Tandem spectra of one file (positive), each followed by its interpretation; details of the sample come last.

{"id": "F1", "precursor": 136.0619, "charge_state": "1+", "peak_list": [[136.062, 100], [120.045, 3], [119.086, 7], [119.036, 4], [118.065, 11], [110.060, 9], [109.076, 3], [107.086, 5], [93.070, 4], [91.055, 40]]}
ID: Tentative composition C5H6N5+. Observed at 2.9 min.

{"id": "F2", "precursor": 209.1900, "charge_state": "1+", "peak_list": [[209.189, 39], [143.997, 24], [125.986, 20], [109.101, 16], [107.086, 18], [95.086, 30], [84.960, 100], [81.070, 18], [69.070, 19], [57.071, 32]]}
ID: Small ions: 109.101 C8H13+, 107.086 C8H11+, 95.086 C7H11+, 81.070 C6H9+, 69.070 C5H9+, 57.071 C4H9+. No formula scored well. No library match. Observed at 2.9 min.

{"id": "F3", "precursor": 294.2272, "charge_state": "1+", "peak_list": [[173.154, 9, "C10H21O2+"], [115.112, 12, "C7H15O+"], [95.086, 16, "C7H11+"], [93.070, 9, "C7H9+"], [87.044, 20, "C4H7O2+"], [81.070, 12, "C6H9+"], [67.055, 12, "C5H7+"], [59.050, 100, "C3H7O+"], [58.066, 13], [57.071, 35, "C4H9+"]]}
ID: Likely formula C14H28O5 ([M+NH4]+, ion C14H32NO5+). Confidence 0.83. Observed at 2.9 min.

{"id": "F4", "precursor": 286.3100, "charge_state": "1+", "peak_list": [[286.309, 66, "precursor"], [113.060, 100], [95.086, 15, "C7H11+"], [85.065, 15, "C5H9O+"], [81.070, 24, "C6H9+"], [69.071, 8, "C5H9+"], [69.034, 8], [67.055, 32, "C5H7+"], [58.066, 7], [57.071, 18, "C4H9+"]]}
ID: Composition C18H40NO+; not identified further. This scan alone may not settle the call. Confidence 0.94. Observed at 2.9 min.

{"id": "F5", "precursor": 344.3154, "charge_state": "1+", "peak_list": [[344.315, 50, "precursor"], [289.142, 21], [283.262, 29, "C18H35O2+ (loss of C2H7NO)"], [107.049, 20, "C7H7O+"], [106.086, 20, "C4H12NO2+"], [95.086, 23, "C7H11+"], [88.076, 100, "C4H10NO+"], [70.066, 27, "C4H8N+"], [69.070, 11, "C5H9+"], [57.071, 28, "C4H9+"]]}
ID: Composition C20H42NO3+; not identified further. Confidence 1.00. Observed at 2.9 min.
Possible structures for C20H41NO3 [M+H]+ (probability): N,N-bis(2-hydroxyethyl)hexadecanamide, CCCCCCCCCCCCCCCC(=O)N(CCO)CCO: 0.13 | not listed: 0.87

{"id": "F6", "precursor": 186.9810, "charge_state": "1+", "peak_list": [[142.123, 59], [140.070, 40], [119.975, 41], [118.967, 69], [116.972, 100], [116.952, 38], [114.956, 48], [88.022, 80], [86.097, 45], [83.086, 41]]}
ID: No formula scored well. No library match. Observed at 2.9 min.

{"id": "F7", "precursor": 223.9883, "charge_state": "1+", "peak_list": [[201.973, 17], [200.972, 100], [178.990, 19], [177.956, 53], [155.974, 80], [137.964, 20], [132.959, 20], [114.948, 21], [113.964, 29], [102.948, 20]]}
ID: Reads as inorganic or metal-containing ion. Confidence 0.80. Observed at 3.0 min.

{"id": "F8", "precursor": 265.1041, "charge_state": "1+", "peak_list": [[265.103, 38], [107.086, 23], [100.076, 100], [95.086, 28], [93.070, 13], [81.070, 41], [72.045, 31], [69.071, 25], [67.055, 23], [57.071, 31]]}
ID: Candidate ion formulas, none certain: C10H21N2O2S2+ (score 0.52, explains 90%); C9H17N2O7+ (score 0.09, explains 86%). If right, neutral C10H20N2O2S2, [M+H]+. Under C10H21N2O2S2+: assigned ions: 107.086 C8H11+, 100.076 C5H10NO+, 95.086 C7H11+, 93.070 C7H9+, 81.070 C6H9+, 72.045 C3H6NO+, 69.071 C5H9+, 67.055 C5H7+, 57.071 C4H9+. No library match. Observed at 3.0 min.

{"id": "F9", "precursor": 272.2217, "charge_state": "1+", "peak_list": [[270.315, 87], [254.247, 28], [109.101, 21, "C8H13+"], [95.086, 44, "C7H11+"], [90.055, 100, "C3H8NO2+"], [81.070, 37, "C6H9+"], [69.070, 34, "C5H9+"], [67.055, 22, "C5H7+"], [57.071, 47, "C4H9+"], [55.055, 20, "C4H7+"]]}
ID: Likely formula C15H29NO3 ([M+H]+, ion C15H30NO3+). Confidence 0.73. Observed at 3.0 min.

{"id": "F10", "precursor": 214.2165, "charge_state": "1+", "peak_list": [[214.216, 100, "precursor"], [149.940, 12], [131.930, 7], [102.092, 9, "C5H12NO+"], [95.086, 7, "C7H11+"], [88.076, 26, "C4H10NO+"], [81.070, 7, "C6H9+"], [71.086, 8, "C5H11+"], [69.070, 7, "C5H9+"], [57.071, 13, "C4H9+"]]}
ID: Likely formula C13H27NO ([M+H]+, ion C13H28NO+). Confidence 0.83. Observed at 3.0 min.
Possible structures for C13H27NO [M+H]+ (probability): Tridecanamide, CCCCCCCCCCCCC(N)=O: 0.21 | not listed: 0.79

{"id": "F11", "precursor": 199.1805, "charge_state": "1+", "peak_list": [[199.181, 20, "precursor"], [128.951, 24], [100.076, 16, "C5H10NO+ (loss of C6H13N)"], [95.086, 15, "C7H11+"], [91.055, 100, "C7H7+"], [81.070, 16, "C6H9+"], [74.097, 52, "C4H12N+"], [69.070, 20, "C5H9+"], [57.071, 23, "C4H9+"], [55.935, 16]]}
ID: Tentative composition C11H23N2O+. This ion alone may not settle the call. Confidence 0.74. Observed at 3.0 min.

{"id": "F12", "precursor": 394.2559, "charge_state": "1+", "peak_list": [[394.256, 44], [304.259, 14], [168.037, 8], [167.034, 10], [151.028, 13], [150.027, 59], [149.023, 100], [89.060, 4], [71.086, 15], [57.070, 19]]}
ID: Small ions: 71.086 C5H11+, 57.070 C4H9+. No formula scored well. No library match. Observed at 3.0 min.

{"id": "F13", "precursor": 363.2195, "charge_state": "1+", "peak_list": [[361.234, 100], [177.021, 17, "C6H9O4S+"], [105.001, 63, "C3H5O2S+"], [85.102, 22, "C6H13+"], [81.070, 8, "C6H9+"], [73.029, 75, "C3H5O2+"], [71.086, 39, "C5H11+"], [69.071, 7, "C5H9+"], [57.071, 58, "C4H9+"], [55.018, 19, "C3H3O+"]]}
ID: Tentative composition C18H35O5S+. This scan alone may not settle the call. Confidence 0.78. Observed at 3.0 min.
Possible structures for C18H34O5S [M+H]+ (probability): CCCCCCCCCCCCOC(=O)CCS(=O)CCC(=O)O (in silico): 0.12 | not listed: 0.88

{"id": "F14", "precursor": 444.3315, "charge_state": "1+", "peak_list": [[427.305, 47, "C24H43O6+ (loss of NH3)"], [316.182, 8], [315.180, 100, "C16H27O6+"], [277.215, 11], [165.091, 28, "C10H13O2+"], [133.086, 20], [121.065, 51, "C8H9O+"], [93.070, 12, "C7H9+"], [89.060, 50], [57.071, 84, "C4H9+"]]}
ID: Likely CC(C)(C)CC(C)(C)c1ccc(OCCOCCOCCOCCOCCO)cc1 (C24H42O6, [M+NH4]+). Confidence 0.75. Observed at 3.0 min.
Possible structures for C24H42O6 [M+NH4]+ (probability): CC(C)(C)CC(C)(C)c1ccc(OCCOCCOCCOCCOCCO)cc1: 0.75 | not listed: 0.25

{"id": "F15", "precursor": 372.3468, "charge_state": "1+", "peak_list": [[372.347, 68, "precursor"], [312.299, 5], [311.293, 32], [283.262, 5], [106.086, 23, "C4H12NO2+"], [88.076, 100, "C4H10NO+"], [81.070, 10, "C6H9+"], [70.066, 23, "C4H8N+"], [69.070, 10, "C5H9+"], [57.071, 18, "C4H9+"]]}
ID: Likely formula C22H45NO3 ([M+H]+, ion C22H46NO3+). Likely class: Fatty Acyls. Confidence 0.90. Observed at 3.0 min.
Possible structures for C22H45NO3 [M+H]+ (probability): N,N-bis(2-hydroxyethyl)octadecanamide, CCCCCCCCCCCCCCCCCC(=O)N(CCO)CCO: 0.30 | 2-(2-hydroxyethylamino)ethyl octadecanoate, CCCCCCCCCCCCCCCCCC(=O)OCCNCCO: 0.07 | not listed: 0.63

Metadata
MS platform: Q Exactive Plus
Method: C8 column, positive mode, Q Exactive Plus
Run type: pooled QC
Data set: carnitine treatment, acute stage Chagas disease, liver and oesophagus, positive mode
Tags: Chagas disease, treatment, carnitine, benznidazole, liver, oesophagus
